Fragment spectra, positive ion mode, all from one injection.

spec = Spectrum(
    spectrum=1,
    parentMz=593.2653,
    peaks={593.2612: (581, "precursor"), 467.2420: 37, 466.2323: 70, 349.1525: 21, 343.1819: 21, 326.1385: 27, 309.1263: (70, "C23H17O+"), 308.1262: (272, "C19H18NO3+"), 304.1701: (78, "C12H27NNaO6+"), 303.1700: 170, 302.1599: 99, 301.1537: 999, 300.1429: 27, 299.1380: 40, 273.1518: 22, 181.1021: 39, 180.1011: (242, "C10H14NO2+")}
)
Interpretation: Best ion formula, uncertain: C34H38N2NaO6+. Retention 6.7 min.
Chance of each structure: Piperine, O=C(C=CC=Cc1ccc2c(c1)OCO2)N1CCCCC1 as [2M+Na]+: 18%; Pipercyclobutanamide A(rel), O=C(C=CC1C(C=Cc2ccc3c(c2)OCO3)C(C(=O)N2CCCCC2)C1c1ccc2c(c1)OCO2)N1CCCCC1 as [M+Na]+: 3%; other: 79%

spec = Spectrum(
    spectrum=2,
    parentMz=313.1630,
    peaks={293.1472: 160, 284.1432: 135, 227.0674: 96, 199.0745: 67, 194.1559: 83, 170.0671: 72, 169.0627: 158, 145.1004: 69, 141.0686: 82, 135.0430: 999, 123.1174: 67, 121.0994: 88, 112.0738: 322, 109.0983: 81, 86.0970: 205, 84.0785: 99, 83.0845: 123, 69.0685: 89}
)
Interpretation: Low-mass fragments fit 145.1004 C11H13+, 141.0686 C11H9+, 86.0970 C5H12N+, 83.0845 C6H11+, 69.0685 C5H9+. Often a marker: 86.0970 (leucine or isoleucine immonium); isomers are possible. Retention 6.2 min.

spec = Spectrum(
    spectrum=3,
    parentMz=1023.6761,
    peaks={652.4447: 27, 651.9450: 34, 514.3438: 59, 513.3398: 351, 512.3373: 999, 496.3315: 42, 495.3305: 280, 494.3265: 886, 463.7910: 22, 454.7895: 26, 341.2824: (41, "C24H37O+")}
)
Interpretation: Best ion formula, uncertain: C62H91N2O10+. Class: Steroids and steroid derivatives. Retention 7.0 min.
Chance of each structure for C31H45NO5 [2M+H]+: CC(CCC(=O)Nc1ccc(O)c(C(=O)O)c1)C1CCC2C3CCC4CC(O)CCC4(C)C3CCC12C (in silico): 19%; other: 81%

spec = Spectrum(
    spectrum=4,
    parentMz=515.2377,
    peaks={471.3099: 144, 465.2494: 154, 463.2358: 219, 447.2447: 141, 446.2269: 271, 445.2252: 999, 429.2273: 109, 428.2162: 77, 427.2137: 359, 407.1828: (108, "C28H25NO2+•"), 406.1830: (375, "C28H23FN2+•"), 381.2030: 275, 380.2016: (832, "C24H27FNO2+"), 378.1846: 78, 339.1588: 114, 338.1553: (816, "C21H21FNO2+"), 320.1433: 169, 238.1005: (78, "C16H13FN+")}
)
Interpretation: Ion C31H32FN2O4+, likely [M+H]+ of C31H31FN2O4; structure open. Retention 5.8 min.

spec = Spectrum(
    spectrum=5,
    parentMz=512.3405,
    peaks={495.3300: 305, 494.3250: (711, "C31H44NO4+"), 493.3150: 311, 492.3117: 999, 341.2822: (539, "C24H37O+"), 339.2653: (497, "C24H35O+"), 321.2595: (353, "C17H37O5+"), 236.0901: (556, "C12H14NO4+"), 218.0798: (471, "C12H12NO3+"), 215.1771: (306, "C16H23+"), 201.1625: (309, "C15H21+"), 177.1272: (551, "C12H17O+"), 154.0489: (440, "C7H8NO3+"), 147.1161: (278, "C11H15+"), 136.0388: (344, "C7H6NO2+"), 135.1156: (420, "C10H15+"), 121.0991: 313, 107.0848: (361, "C8H11+")}
)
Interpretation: Ion formula C31H46NO5+; adduct and structure open. Class: Steroids and steroid derivatives. A better scan would help confirm this. Retention 7.1 min.

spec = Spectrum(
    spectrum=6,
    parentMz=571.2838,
    peaks={487.1926: 370, 486.1900: (999, "C29H28NO6+"), 459.1999: 131, 458.1964: 348, 401.0975: (166, "C24H17O6+"), 374.1087: 123, 373.1060: (387, "C23H17O5+"), 345.1127: 147, 338.1379: (298, "C20H20NO4+"), 336.1592: (281, "C21H22NO3+"), 311.1441: 181, 310.1434: (300, "C19H20NO3+"), 255.0665: 172, 251.0748: 158, 201.0545: (153, "C12H9O3+"), 192.0999: (344, "C11H14NO2+"), 142.9379: 263, 112.0736: 222}
)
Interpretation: [M+H]+ of C34H38N2O6; a weak lead is O=C(C=CC1C(C(=O)N2CCCCC2)C(C=Cc2ccc3c(c2)OCO3)C1c1ccc2c(c1)OCO2)N1CCCCC1 or something close to it. Class: Benzodioxoles. A better scan would help confirm this. Retention 6.7 min.
Chance of each structure for C34H38N2O6 [M+H]+: O=C(C1C=CC(c2ccc3c(c2)OCO3)C(C=Cc2ccc3c(c2)OCO3)C1C(=O)N1CCCCC1)N1CCCCC1: 12%; O=C(C1C=CC(c2ccc3c(c2)OCO3)C(C(=O)N2CCCCC2)C1C=Cc1ccc2c(c1)OCO2)N1CCCCC1: 4%; O=C(C=CC1C(C(=O)N2CCCCC2)C(C=Cc2ccc3c(c2)OCO3)C1c1ccc2c(c1)OCO2)N1CCCCC1: 3%; O=C(C=CC1C(C(=O)N2CCCCC2)C=CC(c2ccc3c(c2)OCO3)C1c1ccc2c(c1)OCO2)N1CCCCC1: 3%; other: 78%

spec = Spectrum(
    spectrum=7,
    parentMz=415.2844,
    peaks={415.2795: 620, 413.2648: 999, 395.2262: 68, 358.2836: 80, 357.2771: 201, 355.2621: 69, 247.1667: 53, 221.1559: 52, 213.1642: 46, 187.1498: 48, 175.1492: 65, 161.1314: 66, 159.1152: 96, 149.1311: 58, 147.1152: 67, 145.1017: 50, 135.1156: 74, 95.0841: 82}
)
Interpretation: Ion formula C24H40NaO4+; adduct and structure open. Retention 6.0 min.

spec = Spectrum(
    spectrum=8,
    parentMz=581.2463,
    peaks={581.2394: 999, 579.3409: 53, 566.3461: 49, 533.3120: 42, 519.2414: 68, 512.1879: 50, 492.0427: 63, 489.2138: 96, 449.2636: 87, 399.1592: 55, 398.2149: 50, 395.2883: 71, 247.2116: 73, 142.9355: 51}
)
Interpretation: Best ion formula, uncertain: C33H35FN2NaO5+. A better scan would help confirm this. Retention 5.9 min.

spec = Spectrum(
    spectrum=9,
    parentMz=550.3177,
    peaks={550.3139: (999, "precursor"), 548.2814: 85, 534.3118: 51, 533.3060: 222, 532.3028: (686, "C31H43NNaO5+"), 530.2596: 24, 514.2935: 41, 504.2735: 17, 492.3069: 35, 429.2252: 15, 308.1478: 14, 236.0944: 15, 215.1797: 23}
)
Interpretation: Ion C31H45NNaO6+, likely [M+Na]+ of C31H45NO6; structure open. Class: Steroids and steroid derivatives. A better scan would help confirm this. Retention 5.8 min.
Chance of each structure for C31H45NO6 [M+Na]+: CC(CCC(=O)Nc1ccc(O)c(C(=O)O)c1)C1CCC2C3CCC4CC(O)CCC4(C)C3CC(O)C12C (in silico): 13%; CC(CCC(=O)Nc1ccc(O)c(C(=O)O)c1)C1CCC2C3C(O)CC4CC(O)CCC4(C)C3CCC12C: 4%; other: 83%

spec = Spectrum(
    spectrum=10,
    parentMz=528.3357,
    peaks={493.3119: 319, 492.3114: 999, 339.2674: (462, "C24H35O+"), 321.2555: (225, "C24H33+"), 316.1529: (158, "C18H22NO4+"), 236.0908: (612, "C12H14NO4+"), 218.0803: (203, "C12H12NO3+"), 215.1785: (324, "C16H23+"), 201.1622: (436, "C15H21+"), 177.1243: 325, 175.1469: (432, "C13H19+"), 163.1451: 169, 163.1112: (167, "C11H15O+"), 161.1316: (359, "C12H17+"), 154.0482: (164, "C7H8NO3+"), 147.1177: 189, 135.1154: (212, "C10H15+"), 121.0996: (179, "C9H13+")}
)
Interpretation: Ion C31H46NO6+, likely [M+H]+ of C31H45NO6; structure open. Retention 6.1 min.
Chance of each structure for C31H45NO6 [M+H]+: CC(CCC(=O)Nc1ccc(O)c(C(=O)O)c1)C1CCC2C3CCC4CC(O)CCC4(C)C3CC(O)C12C (in silico): 18%; CC(CCC(=O)Nc1ccc(O)c(C(=O)O)c1)C1CCC2C3C(O)CC4CC(O)CCC4(C)C3CCC12C: 6%; other: 76%

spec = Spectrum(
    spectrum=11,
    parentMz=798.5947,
    peaks={605.8978: 44, 605.3964: 67, 431.2768: 34, 414.2696: 146, 413.2659: (999, "C26H37O4+"), 412.2538: 70, 411.2502: (322, "C26H35O4+"), 410.2578: 22, 392.2851: 23, 391.2833: (82, "C24H39O4+"), 373.2730: (48, "C24H37O3+"), 355.2639: 22}
)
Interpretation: Best ion formula, uncertain: C48H80NO8+. This ion alone may not settle the call. Retention 5.7 min.

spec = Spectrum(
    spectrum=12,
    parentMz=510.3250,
    peaks={493.3136: 362, 492.3107: (999, "C31H42NO4+"), 340.2713: 194, 339.2680: (661, "C24H35O+"), 321.2556: (420, "C24H33+"), 236.0911: (853, "C12H14NO4+"), 218.0804: (515, "C12H12NO3+"), 215.1780: (410, "C16H23+"), 201.1633: (531, "C15H21+"), 159.1155: (228, "C12H15+"), 154.0488: (231, "C7H8NO3+"), 149.1321: (262, "C11H17+"), 147.1159: (303, "C11H15+"), 136.0381: (190, "C7H6NO2+"), 135.1162: (352, "C10H15+"), 121.1007: (270, "C9H13+"), 109.1003: (194, "C8H13+"), 107.0847: (225, "C8H11+")}
)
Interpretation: Best ion formula, uncertain: C31H44NO5+. Retention 5.8 min.

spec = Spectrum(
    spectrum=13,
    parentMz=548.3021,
    peaks={548.2985: (999, "precursor"), 546.2800: 16, 545.3498: 5, 533.3013: 10, 532.3060: 16, 531.2874: 31, 530.2861: (105, "C33H40NO5+"), 528.2703: 5, 527.7795: 9, 527.2766: 10, 513.2800: 19, 512.2761: (42, "C33H38NO4+"), 413.2675: (6, "C26H37O4+"), 309.2621: 10, 147.1172: 10, 135.1138: 5}
)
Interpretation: [M+H]+ of C33H41NO6, probably Prostaglandin E2 p-benzamidophenyl ester, CCCCCC(O)C=CC1C(O)CC(=O)C1CC=CCCCC(=O)Oc1ccc(NC(=O)c2ccccc2)cc1. A better scan would help confirm this. Retention 5.9 min.
Chance of each structure for C33H41NO6 [M+H]+: Prostaglandin E2 p-benzamidophenyl ester, CCCCCC(O)C=CC1C(O)CC(=O)C1CC=CCCCC(=O)Oc1ccc(NC(=O)c2ccccc2)cc1: 72%; other: 28%

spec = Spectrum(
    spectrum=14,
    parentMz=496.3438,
    peaks={437.2123: 62, 409.2135: 62, 263.1957: 52, 229.1496: 57, 187.1479: (61, "C14H19+"), 185.1320: (72, "C14H17+"), 184.0733: 999, 124.9982: (51, "C2H6O4P+"), 107.0851: (83, "C8H11+"), 81.0697: (67, "C6H9+")}
)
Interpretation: Best ion formula, uncertain: C24H51NO7P+. Class: Glycerophospholipids. Retention 6.4 min.

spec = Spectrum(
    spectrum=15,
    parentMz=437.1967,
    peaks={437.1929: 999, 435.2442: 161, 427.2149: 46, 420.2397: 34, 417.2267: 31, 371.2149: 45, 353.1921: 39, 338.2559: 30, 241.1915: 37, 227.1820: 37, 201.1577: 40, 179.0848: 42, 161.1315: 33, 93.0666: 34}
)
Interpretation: Best ion formula, uncertain: C24H30NaO6+. A better scan would help confirm this. Retention 5.8 min.

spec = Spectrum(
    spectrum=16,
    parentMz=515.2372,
    peaks={407.1841: 227, 406.1795: 574, 381.2046: 312, 380.2006: 999, 364.1352: 30, 362.1927: 31, 346.1183: 40, 339.1559: 161, 338.1543: (614, "C21H21FNO2+"), 337.1494: 40, 320.1431: 180, 306.1305: 61, 292.1487: 30, 280.1491: (46, "C19H19FN+"), 276.1198: 36, 238.1021: (75, "C16H13FN+"), 136.0396: 40, 108.0441: 34}
)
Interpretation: Ion C31H32FN2O4+, likely [M+H]+ of C31H31FN2O4; structure open. Retention 6.4 min.
Chance of each structure for C31H31FN2O4 [M+H]+: CC(C)c1c(C(=O)Nc2ccc(O)cc2)c(-c2ccccc2)c(-c2ccc(F)cc2)n1CCCCC(=O)O (in silico): 16%; other: 84%

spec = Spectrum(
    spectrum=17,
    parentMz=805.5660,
    peaks={608.4177: 24, 433.2917: 78, 416.2843: 143, 415.2809: 597, 414.2694: 260, 413.2658: 999, 411.2638: 42, 410.2580: 30, 358.2821: 24, 357.2787: (97, "C24H37O2+")}
)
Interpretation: Best ion formula, uncertain: C48H78NaO8+. This ion alone may not settle the call. Retention 6.0 min.

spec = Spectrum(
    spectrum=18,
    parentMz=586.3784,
    peaks={534.3448: 65, 533.3439: 273, 532.3406: (999, "C34H46NO4+"), 530.3290: 92, 380.3018: 136, 379.2995: (379, "C27H39O+"), 278.1370: (208, "C15H20NO4+"), 253.1951: (164, "C19H25+"), 241.1939: (100, "C18H25+"), 239.1774: (64, "C18H23+"), 227.1777: (147, "C17H23+"), 213.1640: 134, 199.1474: (94, "C15H19+"), 185.1325: (63, "C14H17+"), 173.1334: 63, 159.1168: (99, "C12H15+"), 145.0983: 171, 136.0374: (69, "C7H6NO2+")}
)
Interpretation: Best ion formula, uncertain: C34H52NO7+. Retention 6.1 min.

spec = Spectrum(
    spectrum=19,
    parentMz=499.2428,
    peaks={407.1844: 169, 406.1807: (628, "C25H25FNO3+"), 382.2072: 37, 381.2045: 303, 380.2017: (999, "C24H27FNO2+"), 346.1229: (79, "C22H17FNO2+"), 339.1573: 191, 338.1548: (829, "C21H21FNO2+"), 337.1464: 64, 321.1467: 66, 320.1446: (283, "C21H19FNO+"), 306.1277: 106, 292.1499: 39, 280.1500: 36, 276.1165: (44, "C19H15FN+"), 250.1024: (41, "C17H13FN+"), 238.1024: (213, "C16H13FN+"), 101.0589: 37}
)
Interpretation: [M+H]+ of C31H31FN2O3, probably CC(C)c1c(C(=O)Nc2ccccc2)c(-c2ccccc2)c(-c2ccc(F)cc2)n1CCCCC(=O)O. Class: Pyrroles. Retention 6.6 min.
Chance of each structure for C31H31FN2O3 [M+H]+: CC(C)c1c(C(=O)Nc2ccccc2)c(-c2ccccc2)c(-c2ccc(F)cc2)n1CCCCC(=O)O: 74%; other: 26%

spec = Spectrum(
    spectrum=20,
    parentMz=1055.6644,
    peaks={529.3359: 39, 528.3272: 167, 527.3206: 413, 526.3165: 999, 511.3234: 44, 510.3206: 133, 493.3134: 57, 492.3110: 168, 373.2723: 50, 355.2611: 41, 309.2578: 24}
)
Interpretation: Ion formula C62H91N2O12+; adduct and structure open. A better scan would help confirm this. Some main peaks are unassigned, so the spectrum may be mixed. Retention 5.9 min.

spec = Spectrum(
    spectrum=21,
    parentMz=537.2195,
    peaks={537.2167: (999, "precursor"), 535.2007: 69, 519.1945: 60, 497.3653: 184, 495.1855: 86, 494.1598: (319, "C28H24FN2NaO4+•"), 468.2227: 47, 464.2028: 51, 443.1190: 48, 428.1641: 92, 406.1798: 100, 384.1852: 58, 265.0416: 52, 262.9183: 55, 182.0811: 58, 123.0406: (50, "C5H8NaO2+"), 120.0815: (46, "C5H11FNO+"), 109.1005: (63, "C8H13+")}
)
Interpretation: Ion C31H31FN2NaO4+, likely [M+Na]+ of C31H31FN2O4; structure open. This ion alone may not settle the call. Retention 6.4 min.

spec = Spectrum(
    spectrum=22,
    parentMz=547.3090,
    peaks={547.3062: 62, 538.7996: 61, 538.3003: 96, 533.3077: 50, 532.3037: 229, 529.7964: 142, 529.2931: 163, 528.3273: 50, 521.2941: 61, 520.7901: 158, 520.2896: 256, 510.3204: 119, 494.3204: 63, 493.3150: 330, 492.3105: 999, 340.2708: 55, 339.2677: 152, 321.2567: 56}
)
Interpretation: Losses from the precursor: H2O to 529.2931, HCN to 520.2896. Retention 6.2 min.

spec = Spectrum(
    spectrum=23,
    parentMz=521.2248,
    peaks={521.2204: (999, "precursor"), 519.3324: 21, 519.1988: 29, 518.3914: 15, 459.2485: 22, 446.2066: 23, 446.1763: 18, 429.1651: (39, "C31H22FO+"), 428.1650: (153, "C27H23FNO3+"), 386.1167: (27, "C24H17FNO3+"), 384.1721: 42, 339.2899: 18, 325.0882: (21, "C22H12FNO+•"), 184.0700: 23}
)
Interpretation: Tentatively CC(C)c1c(C(=O)Nc2ccccc2)c(-c2ccccc2)c(-c2ccc(F)cc2)n1CCCCC(=O)O (C31H31FN2O3, [M+Na]+). Class: Pyrroles. This ion alone may not settle the call. Retention 6.6 min.

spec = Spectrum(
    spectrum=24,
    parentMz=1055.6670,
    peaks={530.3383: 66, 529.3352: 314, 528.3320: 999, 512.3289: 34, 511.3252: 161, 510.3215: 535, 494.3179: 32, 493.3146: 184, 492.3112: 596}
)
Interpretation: Best ion formula, uncertain: C62H91N2O12+. Retention 6.2 min.

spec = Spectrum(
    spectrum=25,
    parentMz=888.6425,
    peaks={514.3425: 28, 513.3403: 162, 512.3369: 490, 496.3323: 62, 495.3295: 344, 494.3266: 999, 342.2877: 29, 341.2832: (123, "C24H37O+"), 323.2720: 33}
)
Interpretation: Best ion formula, uncertain: C50H86N3O10+. This ion alone may not settle the call. Retention 7.0 min.

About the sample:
Sample origin: Homo sapiens
MS platform: maXis
Preparation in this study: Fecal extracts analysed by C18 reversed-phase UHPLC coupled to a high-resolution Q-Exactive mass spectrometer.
Material: feces
Clinical group: ulcerative colitis
Data set: IBD Severity Part 2 Human Samples
Keywords: Human, IBD, Fecal, Serum
